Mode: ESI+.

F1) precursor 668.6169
intense | 283.264 [C18H35O2+], 311.294 [C20H39O2+], 668.615 [precursor]
moderate | 95.088, 123.041, 137.057, 181.084, 197.080 [C10H13O4+], 209.080, 251.122, 284.266, 312.297, 313.191, 666.334
Call: Ion formula probably C41H82NO5+. A better scan would help confirm this. tR 8.7 min.

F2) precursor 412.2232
intense | 86.096 [C5H12N+], 120.081 [C8H10N+], 219.150 [C13H19N2O+ loss of C10H11NO3], 247.145 [C14H19N2O2+ loss of C9H11NO2]
moderate | 121.084, 132.082, 159.091 [C10H11N2+], 166.087 [C9H12NO2+], 220.155, 245.186, 251.120, 263.143 [C19H19O+ loss of C4H11N3O3], 267.144, 410.202
Call: Ion formula probably C23H30N3O4+. A better scan would help confirm this. tR 2.8 min.
Candidates for C23H29N3O4 [M+H]+, with the chance of each: Phe-Val-Phe, CC(C)C(NC(=O)C(N)Cc1ccccc1)C(=O)NC(Cc1ccccc1)C(=O)O 0.19 | Val-Phe-Phe, CC(C)C(N)C(=O)NC(Cc1ccccc1)C(=O)NC(Cc1ccccc1)C(=O)O 0.14 | something else 0.67

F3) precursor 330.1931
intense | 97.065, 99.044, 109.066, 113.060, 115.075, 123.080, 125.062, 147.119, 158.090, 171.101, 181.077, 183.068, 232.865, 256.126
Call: Ion formula probably C16H28NO6+. The call may need more than this one scan. tR 9.7 min.

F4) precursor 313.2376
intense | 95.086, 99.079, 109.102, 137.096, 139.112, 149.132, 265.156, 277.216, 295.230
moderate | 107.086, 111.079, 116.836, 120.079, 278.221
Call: Neutral losses: 2 H2O to 277.216. Low-mass fragments fit 149.132 C11H17+, 109.102 C8H13+, 107.086 C8H11+, 95.086 C7H11+. No confident formula. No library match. tR 3.3 min.

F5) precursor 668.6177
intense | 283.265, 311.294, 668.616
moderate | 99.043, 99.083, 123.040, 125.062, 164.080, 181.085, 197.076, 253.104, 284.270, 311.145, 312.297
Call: Ion formula probably C41H82NO5+. tR 9.3 min.

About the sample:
Source: Eggerthella lenta
MS platform: maXis
Preparation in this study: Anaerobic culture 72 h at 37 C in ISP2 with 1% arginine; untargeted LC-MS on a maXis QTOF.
Sample: time: 72 h; setting: anaerobic, 37 C; method: maXis; strain: 1160AFAAUCSF; medium: ISP2 with 1% arginine
Title: UCSF E lenta cultures of 30 isolates
Repository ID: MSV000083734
